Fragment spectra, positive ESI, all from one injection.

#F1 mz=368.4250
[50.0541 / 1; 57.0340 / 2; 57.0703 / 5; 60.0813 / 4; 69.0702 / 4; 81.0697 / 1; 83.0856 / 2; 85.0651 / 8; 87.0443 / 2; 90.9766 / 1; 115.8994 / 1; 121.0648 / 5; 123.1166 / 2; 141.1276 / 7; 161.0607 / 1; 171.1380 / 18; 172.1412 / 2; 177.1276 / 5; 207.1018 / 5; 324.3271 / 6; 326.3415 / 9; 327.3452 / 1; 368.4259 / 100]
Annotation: Fragments with one fitting formula: 141.1276 C9H17O+, 123.1166 C9H15+, 121.0648 C8H9O+, 87.0443 C4H7O2+, 85.0651 C5H9O+, 83.0856 C6H11+, 81.0697 C6H9+, 69.0702 C5H9+, 60.0813 C3H10N+, 57.0703 C4H9+, 57.0340 C3H5O+. No confident formula. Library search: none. Observed at 209 s.

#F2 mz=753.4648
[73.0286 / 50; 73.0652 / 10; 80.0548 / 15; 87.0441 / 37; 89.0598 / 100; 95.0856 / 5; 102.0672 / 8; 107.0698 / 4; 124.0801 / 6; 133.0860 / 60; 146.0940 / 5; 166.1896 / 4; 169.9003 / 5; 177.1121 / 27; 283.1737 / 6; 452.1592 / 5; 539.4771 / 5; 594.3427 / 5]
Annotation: Fragments with one fitting formula: 133.0860 C6H13O3+, 89.0598 C4H9O2+, 87.0441 C4H7O2+, 73.0652 C4H9O+, 73.0286 C3H5O2+. Possible markers: 133.0860 (polyethylene glycol unit), 89.0598 (polyethylene glycol unit). No confident formula. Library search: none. Observed at 209 s.

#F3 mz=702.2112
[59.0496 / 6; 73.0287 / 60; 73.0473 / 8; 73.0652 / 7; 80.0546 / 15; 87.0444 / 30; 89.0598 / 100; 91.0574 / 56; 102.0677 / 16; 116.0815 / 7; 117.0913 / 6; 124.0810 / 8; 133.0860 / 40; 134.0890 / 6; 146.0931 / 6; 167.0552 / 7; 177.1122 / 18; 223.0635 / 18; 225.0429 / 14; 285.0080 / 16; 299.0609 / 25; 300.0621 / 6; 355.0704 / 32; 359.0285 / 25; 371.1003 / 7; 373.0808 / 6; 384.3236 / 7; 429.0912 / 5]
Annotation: Reads as siloxane background ion. Observed at 209 s.

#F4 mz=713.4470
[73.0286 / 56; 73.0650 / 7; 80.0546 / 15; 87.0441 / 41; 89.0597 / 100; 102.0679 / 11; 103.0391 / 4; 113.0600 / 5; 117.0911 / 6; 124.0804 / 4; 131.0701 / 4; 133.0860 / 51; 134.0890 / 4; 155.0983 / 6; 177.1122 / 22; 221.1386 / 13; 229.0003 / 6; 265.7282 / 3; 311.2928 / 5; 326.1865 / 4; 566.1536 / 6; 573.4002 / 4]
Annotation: Fragments with one fitting formula: 133.0860 C6H13O3+, 117.0911 C6H13O2+, 89.0597 C4H9O2+, 87.0441 C4H7O2+, 73.0650 C4H9O+, 73.0286 C3H5O2+. Possible markers: 133.0860 (polyethylene glycol unit), 89.0597 (polyethylene glycol unit). No confident formula. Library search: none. Observed at 210 s.

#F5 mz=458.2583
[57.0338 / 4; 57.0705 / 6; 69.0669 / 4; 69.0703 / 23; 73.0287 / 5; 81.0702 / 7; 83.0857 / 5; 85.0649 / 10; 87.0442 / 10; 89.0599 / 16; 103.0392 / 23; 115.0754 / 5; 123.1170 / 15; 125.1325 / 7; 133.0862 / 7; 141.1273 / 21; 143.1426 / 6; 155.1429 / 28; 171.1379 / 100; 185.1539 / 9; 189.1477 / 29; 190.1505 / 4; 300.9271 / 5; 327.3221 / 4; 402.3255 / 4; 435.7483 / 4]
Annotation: Tentative formulas, best first: C19H40NO11+, score 0.74. Top candidate: [M+NH4]+ of C19H36O11. If C19H40NO11+: assigned ions: 189.1477 C10H21O3+, 185.1539 C11H21O2+, 171.1379 C10H19O2+, 155.1429 C10H19O+, 143.1426 C9H19O+, 141.1273 C9H17O+, 133.0862 C6H13O3+, 125.1325 C9H17+, 123.1170 C9H15+, 115.0754 C6H11O2+, 103.0392 C4H7O3+, 89.0599 C4H9O2+, 87.0442 C4H7O2+, 85.0649 C5H9O+, 83.0857 C6H11+, 81.0702 C6H9+, 73.0287 C3H5O2+, 69.0703 C5H9+, 57.0705 C4H9+. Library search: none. Observed at 210 s.

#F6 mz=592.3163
[59.0493 / 3; 61.0288 / 31 = C2H5O2+; 63.0203 / 3; 69.0703 / 7 = C5H9+; 73.0286 / 65 = C3H5O2+; 83.0783 / 3; 87.0442 / 6 = C4H7O2+; 89.0597 / 37 = C4H9O2+; 99.0805 / 4; 103.0389 / 100 = C4H7O3+; 117.0902 / 4; 123.1168 / 4; 133.0856 / 30 = C6H13O3+; 155.1430 / 33 = C10H19O+; 173.1531 / 4 = C10H21O2+; 177.1114 / 5 = C8H17O4+; 185.1538 / 27 = C11H21O2+; 203.1644 / 5 = C11H23O3+; 215.1650 / 7 = C12H23O3+; 285.6943 / 4; 538.5409 / 4]
Annotation: Best ion formula, uncertain: C24H50NO15+. Observed at 211 s.

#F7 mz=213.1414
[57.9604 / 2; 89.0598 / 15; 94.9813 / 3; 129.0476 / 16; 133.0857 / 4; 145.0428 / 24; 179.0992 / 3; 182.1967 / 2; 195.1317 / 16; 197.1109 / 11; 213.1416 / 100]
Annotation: Losses from the precursor: H2O to 195.1317. No confident formula. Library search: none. Observed at 214 s.

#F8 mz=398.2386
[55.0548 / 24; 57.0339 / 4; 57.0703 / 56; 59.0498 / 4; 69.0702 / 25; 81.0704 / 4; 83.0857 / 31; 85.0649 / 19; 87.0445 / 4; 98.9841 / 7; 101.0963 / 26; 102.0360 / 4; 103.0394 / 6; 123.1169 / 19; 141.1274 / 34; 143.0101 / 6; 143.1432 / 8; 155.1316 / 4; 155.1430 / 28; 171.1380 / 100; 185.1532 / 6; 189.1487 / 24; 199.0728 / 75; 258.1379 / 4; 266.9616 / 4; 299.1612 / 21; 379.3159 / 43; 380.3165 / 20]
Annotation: Fragments with one fitting formula: 171.1380 C10H19O2+, 155.1430 C10H19O+, 143.1432 C9H19O+, 141.1274 C9H17O+, 123.1169 C9H15+, 103.0394 C4H7O3+, 101.0963 C6H13O+, 85.0649 C5H9O+, 83.0857 C6H11+, 69.0702 C5H9+, 57.0703 C4H9+, 55.0548 C4H7+. No confident formula. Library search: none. Observed at 217 s.

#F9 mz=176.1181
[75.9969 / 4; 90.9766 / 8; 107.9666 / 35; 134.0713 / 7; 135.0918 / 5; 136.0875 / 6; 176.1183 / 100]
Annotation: The ion is C10H14N3+. A better scan would help confirm this. Observed at 219 s.

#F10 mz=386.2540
[57.0704 / 8 = C4H9+ from *C(C)(C)C; 69.0703 / 7 = C5H9+; 71.0857 / 5 = C5H11+; 85.1012 / 5 = C6H13+; 87.0441 / 58 = C4H7O2+; 88.0476 / 5; 89.0597 / 18 = C4H9O2+ from *CCOCCO; 97.1009 / 1; 121.0647 / 37 = C8H9O+; 122.0682 / 6; 133.0861 / 16 = C6H13O3+ from *CCOCCOCCO; 151.8759 / 1; 155.1418 / 1; 163.0752 / 14 = C10H11O2+; 164.0787 / 2; 177.1274 / 60 = C12H17O+ from *Cc1cc(C)c(O)c(C(C)(C)C)c1; 178.1308 / 14; 207.1017 / 100 = C12H15O3+; 208.1049 / 27; 219.1379 / 3; 263.1638 / 18; 264.1677 / 7; 313.1653 / 14 = C16H25O6+ from *c1cc(CCC(=O)OCCOCCOCCO)cc(C)c1O; 314.1672 / 6; 327.1772 / 20; 328.1814 / 2; 357.1879 / 9; 371.2286 / 3]
Annotation: [M+NH4]+ of C20H32O6, probably Cc1cc(CCC(=O)OCCOCCOCCO)cc(C(C)(C)C)c1O. Observed at 221 s.
Candidates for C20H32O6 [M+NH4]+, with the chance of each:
  Cc1cc(CCC(=O)OCCOCCOCCO)cc(C(C)(C)C)c1O 0.77
  other 0.23

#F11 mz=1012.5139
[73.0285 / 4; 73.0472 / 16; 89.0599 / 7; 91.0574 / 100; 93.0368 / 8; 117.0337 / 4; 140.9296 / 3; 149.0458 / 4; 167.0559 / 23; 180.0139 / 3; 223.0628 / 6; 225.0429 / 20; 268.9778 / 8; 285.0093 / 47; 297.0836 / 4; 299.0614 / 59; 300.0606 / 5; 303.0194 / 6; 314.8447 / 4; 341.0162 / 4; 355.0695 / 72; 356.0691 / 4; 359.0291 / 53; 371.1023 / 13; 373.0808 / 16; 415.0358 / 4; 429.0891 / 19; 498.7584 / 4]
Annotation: Reads as siloxane background ion. Observed at 221 s.

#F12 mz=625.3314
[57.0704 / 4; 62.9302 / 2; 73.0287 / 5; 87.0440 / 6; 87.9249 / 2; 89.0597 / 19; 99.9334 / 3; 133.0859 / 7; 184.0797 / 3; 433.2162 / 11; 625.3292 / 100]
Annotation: Fragments with one fitting formula: 133.0859 C6H13O3+, 89.0597 C4H9O2+, 87.0440 C4H7O2+, 73.0287 C3H5O2+, 57.0704 C4H9+. Possible markers: 133.0859 (polyethylene glycol unit), 89.0597 (polyethylene glycol unit). Tentative formulas, best first: C31H49N2O11+, score 0.09. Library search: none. Observed at 221 s.

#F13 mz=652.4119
[61.0288 / 8 = C2H5O2+; 71.0338 / 5; 73.0283 / 5 = C3H5O2+; 87.0442 / 28 = C4H7O2+; 89.0598 / 100 = C4H9O2+; 103.0390 / 28 = C4H7O3+; 133.0860 / 37 = C6H13O3+; 147.9053 / 7; 177.1120 / 9 = C8H17O4+; 177.1279 / 25 = C12H17O+; 207.1017 / 11 = C12H15O3+; 251.0296 / 6; 263.1627 / 6; 305.8759 / 6; 607.3157 / 8]
Annotation: [M+NH4]+ of C28H58O15; probably HO-PEG14-OH, OCCOCCOCCOCCOCCOCCOCCOCCOCCOCCOCCOCCOCCOCCO or a near isomer. Observed at 222 s.
Candidates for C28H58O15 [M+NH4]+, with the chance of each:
  HO-PEG14-OH, OCCOCCOCCOCCOCCOCCOCCOCCOCCOCCOCCOCCOCCOCCO 0.40
  other 0.60

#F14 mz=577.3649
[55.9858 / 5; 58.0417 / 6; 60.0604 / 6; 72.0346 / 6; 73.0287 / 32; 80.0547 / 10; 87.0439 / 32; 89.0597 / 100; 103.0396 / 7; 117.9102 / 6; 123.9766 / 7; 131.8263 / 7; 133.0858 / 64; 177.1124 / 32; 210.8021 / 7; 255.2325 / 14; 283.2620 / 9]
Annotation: Fragments with one fitting formula: 133.0858 C6H13O3+, 103.0396 C4H7O3+, 89.0597 C4H9O2+, 87.0439 C4H7O2+, 73.0287 C3H5O2+. Possible markers: 133.0858 (polyethylene glycol unit), 89.0597 (polyethylene glycol unit). No confident formula. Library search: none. Observed at 223 s.

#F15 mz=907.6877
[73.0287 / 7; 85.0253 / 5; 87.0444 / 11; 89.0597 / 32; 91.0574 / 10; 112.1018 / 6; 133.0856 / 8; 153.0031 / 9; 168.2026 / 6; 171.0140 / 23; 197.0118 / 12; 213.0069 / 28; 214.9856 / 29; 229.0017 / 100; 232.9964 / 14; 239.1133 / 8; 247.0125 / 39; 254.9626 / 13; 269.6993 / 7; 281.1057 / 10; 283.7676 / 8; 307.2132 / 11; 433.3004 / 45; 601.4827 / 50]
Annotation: Fragments with one fitting formula: 133.0856 C6H13O3+, 89.0597 C4H9O2+, 87.0444 C4H7O2+, 73.0287 C3H5O2+. Possible markers: 89.0597 (polyethylene glycol unit). No confident formula. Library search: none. Observed at 224 s.

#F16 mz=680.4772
[57.0703 / 9 = C4H9+; 73.0287 / 45; 80.0551 / 5; 87.0442 / 21; 89.0597 / 56; 95.0606 / 6; 102.0674 / 5; 129.0157 / 4; 133.0860 / 36; 177.1120 / 10; 299.9625 / 4; 327.0782 / 8 = C18H16O4P+; 383.1398 / 33 = C22H24O4P+; 431.4550 / 5; 439.2028 / 57 = C26H32O4P+; 495.2650 / 100 = C30H40O4P+; 496.2697 / 17; 551.3276 / 42 = C34H48O4P+; 552.3364 / 6; 607.3929 / 42 = C38H56O4P+; 608.4005 / 8; 663.4532 / 24 = C42H64O4P+]
Annotation: [M+NH4]+ of C42H63O4P; a weak lead is Tris(2,4-di-tert-butylphenyl)phosphate, CC(C)(C)c1ccc(OP(=O)(Oc2ccc(C(C)(C)C)cc2C(C)(C)C)Oc2ccc(C(C)(C)C)cc2C(C)(C)C)c(C(C)(C)C)c1 or something close to it. Observed at 225 s.
Candidates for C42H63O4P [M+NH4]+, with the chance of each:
  Tris(2,4-di-tert-butylphenyl)phosphate, CC(C)(C)c1ccc(OP(=O)(Oc2ccc(C(C)(C)C)cc2C(C)(C)C)Oc2ccc(C(C)(C)C)cc2C(C)(C)C)c(C(C)(C)C)c1 0.23
  tris(3,5-ditert-butylphenyl) phosphate, CC(C)(C)c1cc(OP(=O)(Oc2cc(C(C)(C)C)cc(C(C)(C)C)c2)Oc2cc(C(C)(C)C)cc(C(C)(C)C)c2)cc(C(C)(C)C)c1 0.06
  other 0.71

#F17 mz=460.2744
[57.0703 / 13 = C4H9+; 61.0288 / 12 = C2H5O2+; 69.0700 / 42 = C5H9+; 71.0858 / 39 = C5H11+; 73.0287 / 42 = C3H5O2+; 87.0442 / 7 = C4H7O2+; 89.0596 / 35 = C4H9O2+; 92.0716 / 6; 103.0391 / 8 = C4H7O3+; 111.1167 / 100 = C8H15+; 133.0856 / 22 = C6H13O3+; 143.1431 / 12 = C9H19O+; 171.1384 / 8 = C10H19O2+]
Annotation: Best ion formula, uncertain: C19H42NO11+. Observed at 225 s.
Candidates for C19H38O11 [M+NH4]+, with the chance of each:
  O=C(O)CCOCCOCCOCCOCCOCCOCCOCCOCCO 0.09
  O=COCCOCCOCCOCCOCCOCCOCCOCCOCCO (in silico) 0.05
  other 0.86

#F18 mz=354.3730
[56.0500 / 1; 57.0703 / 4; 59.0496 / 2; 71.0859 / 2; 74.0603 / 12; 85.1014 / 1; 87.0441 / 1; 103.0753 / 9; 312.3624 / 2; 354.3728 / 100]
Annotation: Losses from the precursor: C2H2O to 312.3624. Fragments with one fitting formula: 103.0753 C5H11O2+, 87.0441 C4H7O2+, 85.1014 C6H13+, 74.0603 C3H8NO+, 71.0859 C5H11+, 59.0496 C3H7O+, 57.0703 C4H9+. No confident formula. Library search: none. Observed at 226 s.

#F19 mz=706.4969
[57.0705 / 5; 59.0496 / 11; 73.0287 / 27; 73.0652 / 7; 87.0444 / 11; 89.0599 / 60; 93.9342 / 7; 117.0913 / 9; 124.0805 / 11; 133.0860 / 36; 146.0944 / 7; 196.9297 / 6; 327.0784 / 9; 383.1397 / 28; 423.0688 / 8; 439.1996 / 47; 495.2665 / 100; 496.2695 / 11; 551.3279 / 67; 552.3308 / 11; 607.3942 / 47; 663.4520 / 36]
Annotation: Fragments with one fitting formula: 133.0860 C6H13O3+, 117.0913 C6H13O2+, 89.0599 C4H9O2+, 87.0444 C4H7O2+, 73.0652 C4H9O+, 73.0287 C3H5O2+, 59.0496 C3H7O+. Possible markers: 133.0860 (polyethylene glycol unit), 89.0599 (polyethylene glycol unit). No confident formula. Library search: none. Observed at 226 s.

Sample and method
Acquired on: Q Exactive
Run type: blank
Method: Kinetex 1.3 um C18
Dataset: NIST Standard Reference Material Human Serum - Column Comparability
